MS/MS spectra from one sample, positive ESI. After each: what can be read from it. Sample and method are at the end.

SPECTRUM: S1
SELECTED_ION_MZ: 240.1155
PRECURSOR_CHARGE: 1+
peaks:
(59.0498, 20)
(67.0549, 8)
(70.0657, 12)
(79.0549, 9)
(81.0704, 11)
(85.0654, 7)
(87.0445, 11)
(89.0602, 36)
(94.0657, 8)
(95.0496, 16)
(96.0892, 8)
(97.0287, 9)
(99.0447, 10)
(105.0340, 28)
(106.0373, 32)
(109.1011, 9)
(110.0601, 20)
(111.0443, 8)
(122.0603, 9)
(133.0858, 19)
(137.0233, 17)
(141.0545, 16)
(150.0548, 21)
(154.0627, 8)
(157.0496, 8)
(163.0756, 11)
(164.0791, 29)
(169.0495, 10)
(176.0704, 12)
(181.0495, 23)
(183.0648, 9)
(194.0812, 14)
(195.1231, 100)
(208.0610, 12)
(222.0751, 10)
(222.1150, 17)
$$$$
Fragments with one fitting formula: 109.1011 C8H13+, 94.0657 C6H8N+, 85.0654 C5H9O+, 81.0704 C6H9+, 79.0549 C6H7+, 70.0657 C4H8N+, 67.0549 C5H7+, 59.0498 C3H7O+. No formula scored well. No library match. RT = 0.5 min

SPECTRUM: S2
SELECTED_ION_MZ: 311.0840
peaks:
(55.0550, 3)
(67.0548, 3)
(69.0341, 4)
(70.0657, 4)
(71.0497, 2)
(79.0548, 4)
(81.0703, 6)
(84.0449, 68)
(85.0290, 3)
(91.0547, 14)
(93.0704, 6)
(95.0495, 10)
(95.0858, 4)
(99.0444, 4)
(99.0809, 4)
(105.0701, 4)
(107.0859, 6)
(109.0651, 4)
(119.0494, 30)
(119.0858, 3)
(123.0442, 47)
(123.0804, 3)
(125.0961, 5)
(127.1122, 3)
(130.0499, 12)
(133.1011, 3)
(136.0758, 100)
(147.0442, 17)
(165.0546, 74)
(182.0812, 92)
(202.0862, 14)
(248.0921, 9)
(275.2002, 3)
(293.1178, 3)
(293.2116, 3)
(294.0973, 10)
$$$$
Fragments with one fitting formula: 130.0499 C5H8NO3+, 107.0859 C8H11+, 93.0704 C7H9+, 91.0547 C7H7+, 84.0449 C4H6NO+, 81.0703 C6H9+. Commonly read as 84.0449 (glutamate or glutamine fragment), though other structures fit. No formula scored well. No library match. RT = 0.5 min

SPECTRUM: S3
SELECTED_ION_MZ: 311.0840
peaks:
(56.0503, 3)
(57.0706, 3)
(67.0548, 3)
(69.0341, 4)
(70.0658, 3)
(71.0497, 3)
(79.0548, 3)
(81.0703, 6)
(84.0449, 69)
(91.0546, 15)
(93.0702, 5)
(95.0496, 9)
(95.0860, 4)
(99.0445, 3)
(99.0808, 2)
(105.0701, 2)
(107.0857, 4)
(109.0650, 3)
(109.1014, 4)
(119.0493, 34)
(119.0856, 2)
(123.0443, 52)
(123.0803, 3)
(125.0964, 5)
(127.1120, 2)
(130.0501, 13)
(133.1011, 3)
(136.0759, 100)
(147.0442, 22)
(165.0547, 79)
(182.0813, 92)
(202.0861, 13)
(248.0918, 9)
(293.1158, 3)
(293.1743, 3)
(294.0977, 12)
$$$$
Fragments with one fitting formula: 130.0501 C5H8NO3+, 93.0702 C7H9+, 91.0546 C7H7+, 84.0449 C4H6NO+, 81.0703 C6H9+. Commonly read as 91.0546 (benzyl or tropylium), 84.0449 (glutamate or glutamine fragment), though other structures fit. No formula scored well. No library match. RT = 0.6 min

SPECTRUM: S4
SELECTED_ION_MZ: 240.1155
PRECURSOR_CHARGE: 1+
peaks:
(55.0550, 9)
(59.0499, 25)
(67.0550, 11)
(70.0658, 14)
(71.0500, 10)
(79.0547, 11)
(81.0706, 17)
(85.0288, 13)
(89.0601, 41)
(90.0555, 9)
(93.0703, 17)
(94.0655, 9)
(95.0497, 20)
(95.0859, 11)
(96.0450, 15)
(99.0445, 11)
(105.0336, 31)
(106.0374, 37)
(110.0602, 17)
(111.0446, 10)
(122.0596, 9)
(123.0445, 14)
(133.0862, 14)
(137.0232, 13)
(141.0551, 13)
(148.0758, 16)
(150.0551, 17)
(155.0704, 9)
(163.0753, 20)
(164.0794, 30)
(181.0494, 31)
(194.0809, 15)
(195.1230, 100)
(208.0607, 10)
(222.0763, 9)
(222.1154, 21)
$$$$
Fragments with one fitting formula: 96.0450 C5H6NO+, 95.0859 C7H11+, 93.0703 C7H9+, 81.0706 C6H9+, 79.0547 C6H7+, 70.0658 C4H8N+, 67.0550 C5H7+, 59.0499 C3H7O+. No formula scored well. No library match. RT = 0.5 min

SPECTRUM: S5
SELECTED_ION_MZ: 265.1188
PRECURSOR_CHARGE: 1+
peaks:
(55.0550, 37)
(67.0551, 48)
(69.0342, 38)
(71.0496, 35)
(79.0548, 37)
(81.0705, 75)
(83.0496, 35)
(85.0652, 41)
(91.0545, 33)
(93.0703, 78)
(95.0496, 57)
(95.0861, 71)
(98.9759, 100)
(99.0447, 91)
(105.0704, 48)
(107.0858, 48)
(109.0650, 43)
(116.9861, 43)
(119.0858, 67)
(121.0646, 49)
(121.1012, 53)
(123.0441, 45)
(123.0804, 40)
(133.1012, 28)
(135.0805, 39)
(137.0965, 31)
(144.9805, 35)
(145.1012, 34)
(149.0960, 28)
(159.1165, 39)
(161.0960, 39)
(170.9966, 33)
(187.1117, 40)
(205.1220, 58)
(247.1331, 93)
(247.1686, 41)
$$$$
Ion formula C13H17N2O4+; adduct and structure open. A better scan would help confirm this. (p = 0.91). RT = 0.5 min

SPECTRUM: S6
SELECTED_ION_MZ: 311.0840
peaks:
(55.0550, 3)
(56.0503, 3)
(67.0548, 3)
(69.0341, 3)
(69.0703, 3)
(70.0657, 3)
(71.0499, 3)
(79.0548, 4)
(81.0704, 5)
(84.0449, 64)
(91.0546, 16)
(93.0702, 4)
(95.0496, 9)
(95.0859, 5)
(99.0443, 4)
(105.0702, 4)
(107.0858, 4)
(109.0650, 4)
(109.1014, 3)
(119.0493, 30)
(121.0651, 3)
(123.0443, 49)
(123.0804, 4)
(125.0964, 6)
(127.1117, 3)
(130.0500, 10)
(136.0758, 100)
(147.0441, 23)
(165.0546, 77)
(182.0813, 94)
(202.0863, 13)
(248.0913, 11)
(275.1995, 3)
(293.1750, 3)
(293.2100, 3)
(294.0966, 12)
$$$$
Fragments with one fitting formula: 130.0500 C5H8NO3+, 91.0546 C7H7+, 84.0449 C4H6NO+. Commonly read as 91.0546 (benzyl or tropylium), 84.0449 (glutamate or glutamine fragment), though other structures fit. No formula scored well. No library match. RT = 0.5 min

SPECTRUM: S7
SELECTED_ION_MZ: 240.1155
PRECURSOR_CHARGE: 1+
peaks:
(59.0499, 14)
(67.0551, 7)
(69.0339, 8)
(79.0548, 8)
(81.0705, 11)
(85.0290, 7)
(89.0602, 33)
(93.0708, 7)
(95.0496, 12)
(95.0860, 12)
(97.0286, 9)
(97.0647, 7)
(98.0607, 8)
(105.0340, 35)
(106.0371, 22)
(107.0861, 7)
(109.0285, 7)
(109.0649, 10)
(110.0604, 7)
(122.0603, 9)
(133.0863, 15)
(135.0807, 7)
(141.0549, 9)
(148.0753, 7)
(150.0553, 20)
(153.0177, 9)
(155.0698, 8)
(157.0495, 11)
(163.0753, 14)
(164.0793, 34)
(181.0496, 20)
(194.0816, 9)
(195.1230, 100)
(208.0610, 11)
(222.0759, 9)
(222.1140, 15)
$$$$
Fragments with one fitting formula: 107.0861 C8H11+, 98.0607 C5H8NO+, 95.0860 C7H11+, 93.0708 C7H9+, 81.0705 C6H9+, 79.0548 C6H7+, 67.0551 C5H7+, 59.0499 C3H7O+. No formula scored well. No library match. RT = 0.5 min

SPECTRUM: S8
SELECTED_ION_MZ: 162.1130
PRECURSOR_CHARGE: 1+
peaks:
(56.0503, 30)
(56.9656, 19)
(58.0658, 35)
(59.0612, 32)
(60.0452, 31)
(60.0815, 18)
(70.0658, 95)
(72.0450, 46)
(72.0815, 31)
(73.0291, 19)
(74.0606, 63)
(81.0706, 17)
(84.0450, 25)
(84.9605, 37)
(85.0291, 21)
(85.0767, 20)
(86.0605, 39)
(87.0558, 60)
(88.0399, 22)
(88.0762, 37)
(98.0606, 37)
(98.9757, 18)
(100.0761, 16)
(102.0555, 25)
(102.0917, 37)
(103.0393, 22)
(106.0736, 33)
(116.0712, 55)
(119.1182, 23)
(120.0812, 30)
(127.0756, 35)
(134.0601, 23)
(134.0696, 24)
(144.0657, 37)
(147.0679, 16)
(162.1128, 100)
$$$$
Neutral losses: H2O + NH3 to 127.0756, C2H6O to 116.0712, C3H9N to 103.0393, C2H4O2 to 102.0917. Tentative composition C7H16NO3+. (p = 0.85). RT = 0.5 min

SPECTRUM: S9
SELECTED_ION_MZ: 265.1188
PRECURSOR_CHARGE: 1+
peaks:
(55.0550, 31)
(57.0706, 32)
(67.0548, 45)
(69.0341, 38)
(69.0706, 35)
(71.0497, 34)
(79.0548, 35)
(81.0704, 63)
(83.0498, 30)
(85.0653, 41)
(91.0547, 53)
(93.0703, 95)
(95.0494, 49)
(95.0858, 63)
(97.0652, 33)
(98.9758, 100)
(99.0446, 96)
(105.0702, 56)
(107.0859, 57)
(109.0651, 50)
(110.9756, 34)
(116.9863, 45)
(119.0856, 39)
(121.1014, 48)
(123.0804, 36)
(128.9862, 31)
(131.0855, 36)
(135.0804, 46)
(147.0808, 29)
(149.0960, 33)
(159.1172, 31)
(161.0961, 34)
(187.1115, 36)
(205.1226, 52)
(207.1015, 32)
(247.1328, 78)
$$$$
Ion formula C13H17N2O4+; adduct and structure open. A better scan would help confirm this. (p = 0.91). RT = 0.5 min

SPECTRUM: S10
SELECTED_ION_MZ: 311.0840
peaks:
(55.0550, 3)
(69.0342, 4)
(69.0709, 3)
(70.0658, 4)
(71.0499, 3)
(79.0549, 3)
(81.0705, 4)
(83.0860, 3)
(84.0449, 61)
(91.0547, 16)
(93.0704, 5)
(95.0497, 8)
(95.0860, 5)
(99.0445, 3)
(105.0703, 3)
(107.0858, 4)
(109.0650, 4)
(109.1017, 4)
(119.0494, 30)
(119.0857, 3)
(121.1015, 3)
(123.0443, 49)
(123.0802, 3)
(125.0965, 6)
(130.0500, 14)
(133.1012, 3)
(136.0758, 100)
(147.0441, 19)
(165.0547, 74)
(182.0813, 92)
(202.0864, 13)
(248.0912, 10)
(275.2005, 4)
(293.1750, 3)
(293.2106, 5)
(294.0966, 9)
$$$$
Fragments with one fitting formula: 130.0500 C5H8NO3+, 95.0860 C7H11+, 91.0547 C7H7+, 84.0449 C4H6NO+. Commonly read as 91.0547 (benzyl or tropylium), 84.0449 (glutamate or glutamine fragment), though other structures fit. No formula scored well. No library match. RT = 0.5 min

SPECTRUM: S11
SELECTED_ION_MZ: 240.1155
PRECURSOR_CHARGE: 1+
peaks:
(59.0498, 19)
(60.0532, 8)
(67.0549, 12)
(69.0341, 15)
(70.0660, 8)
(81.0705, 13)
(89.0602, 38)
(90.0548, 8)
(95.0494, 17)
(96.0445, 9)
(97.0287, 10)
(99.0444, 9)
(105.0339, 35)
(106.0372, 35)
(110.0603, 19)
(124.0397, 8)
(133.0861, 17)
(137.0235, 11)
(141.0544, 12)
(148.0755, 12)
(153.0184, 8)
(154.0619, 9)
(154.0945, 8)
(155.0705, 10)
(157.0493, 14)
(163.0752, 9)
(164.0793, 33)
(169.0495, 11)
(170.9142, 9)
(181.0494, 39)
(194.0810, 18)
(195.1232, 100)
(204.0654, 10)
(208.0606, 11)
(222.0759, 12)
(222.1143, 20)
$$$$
Fragments with one fitting formula: 81.0705 C6H9+, 70.0660 C4H8N+, 69.0341 C4H5O+, 67.0549 C5H7+, 59.0498 C3H7O+. No formula scored well. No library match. RT = 0.5 min

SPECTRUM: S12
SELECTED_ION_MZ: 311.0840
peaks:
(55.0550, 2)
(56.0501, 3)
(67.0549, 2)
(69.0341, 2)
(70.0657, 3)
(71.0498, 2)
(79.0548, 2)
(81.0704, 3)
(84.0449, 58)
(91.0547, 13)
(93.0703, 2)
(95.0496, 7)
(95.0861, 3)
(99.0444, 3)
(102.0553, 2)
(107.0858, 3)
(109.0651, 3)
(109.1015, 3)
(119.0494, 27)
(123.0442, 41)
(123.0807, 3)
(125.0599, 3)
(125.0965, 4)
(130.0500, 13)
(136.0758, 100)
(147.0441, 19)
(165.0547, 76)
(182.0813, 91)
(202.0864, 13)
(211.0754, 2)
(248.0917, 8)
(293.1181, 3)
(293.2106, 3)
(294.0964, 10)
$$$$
Fragments with one fitting formula: 130.0500 C5H8NO3+, 91.0547 C7H7+, 84.0449 C4H6NO+. Commonly read as 84.0449 (glutamate or glutamine fragment), though other structures fit. No formula scored well. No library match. RT = 0.5 min

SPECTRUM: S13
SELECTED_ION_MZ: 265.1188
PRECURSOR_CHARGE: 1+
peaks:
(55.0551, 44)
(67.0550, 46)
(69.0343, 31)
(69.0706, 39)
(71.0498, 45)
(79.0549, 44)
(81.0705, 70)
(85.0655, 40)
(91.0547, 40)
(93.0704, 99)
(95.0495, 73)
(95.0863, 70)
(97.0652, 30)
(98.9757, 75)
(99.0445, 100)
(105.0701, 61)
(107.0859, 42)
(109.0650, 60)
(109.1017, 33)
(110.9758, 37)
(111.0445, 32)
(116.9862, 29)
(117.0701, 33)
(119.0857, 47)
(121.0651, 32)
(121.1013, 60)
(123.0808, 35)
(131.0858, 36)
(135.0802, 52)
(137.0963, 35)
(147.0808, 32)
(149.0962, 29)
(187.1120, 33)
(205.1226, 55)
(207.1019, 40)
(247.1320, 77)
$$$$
Ion formula C13H17N2O4+; adduct and structure open. A better scan would help confirm this. (p = 0.91). RT = 0.5 min

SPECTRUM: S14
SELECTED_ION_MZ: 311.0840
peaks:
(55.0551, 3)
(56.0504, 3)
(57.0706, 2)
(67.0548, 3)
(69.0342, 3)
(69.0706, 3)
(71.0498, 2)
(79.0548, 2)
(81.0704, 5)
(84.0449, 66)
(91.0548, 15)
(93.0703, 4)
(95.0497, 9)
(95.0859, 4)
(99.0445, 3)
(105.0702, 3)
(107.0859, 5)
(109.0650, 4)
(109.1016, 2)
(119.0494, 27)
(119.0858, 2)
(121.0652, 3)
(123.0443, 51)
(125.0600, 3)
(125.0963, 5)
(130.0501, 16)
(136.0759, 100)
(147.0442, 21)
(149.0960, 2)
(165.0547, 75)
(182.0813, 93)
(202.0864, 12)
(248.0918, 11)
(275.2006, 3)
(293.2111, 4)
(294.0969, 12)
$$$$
Fragments with one fitting formula: 130.0501 C5H8NO3+, 95.0497 C6H7O+, 91.0548 C7H7+, 84.0449 C4H6NO+. Commonly read as 84.0449 (glutamate or glutamine fragment), though other structures fit. No formula scored well. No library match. RT = 0.5 min

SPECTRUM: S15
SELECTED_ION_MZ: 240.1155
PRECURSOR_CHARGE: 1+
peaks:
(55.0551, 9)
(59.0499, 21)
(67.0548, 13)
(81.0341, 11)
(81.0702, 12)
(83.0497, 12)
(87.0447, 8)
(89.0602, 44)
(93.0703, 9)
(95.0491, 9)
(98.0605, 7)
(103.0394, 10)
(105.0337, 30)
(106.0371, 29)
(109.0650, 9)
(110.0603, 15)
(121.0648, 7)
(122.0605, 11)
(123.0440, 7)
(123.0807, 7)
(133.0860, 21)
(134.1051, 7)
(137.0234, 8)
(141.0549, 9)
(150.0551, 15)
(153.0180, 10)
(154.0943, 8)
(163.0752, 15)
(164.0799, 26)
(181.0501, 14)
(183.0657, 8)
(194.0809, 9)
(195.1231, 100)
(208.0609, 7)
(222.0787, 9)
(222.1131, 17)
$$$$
Fragments with one fitting formula: 93.0703 C7H9+, 83.0497 C5H7O+, 81.0702 C6H9+, 81.0341 C5H5O+, 67.0548 C5H7+, 59.0499 C3H7O+, 55.0551 C4H7+. No formula scored well. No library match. RT = 0.6 min

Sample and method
Source given for the study: chemicals
Instrument: Q Exactive Plus
Setting: Metal surface
Material: cyclobenzaprine
Time: 10080 min
Dose: 0.00001 uM
Dataset: Swabbing Project Massive Documents data
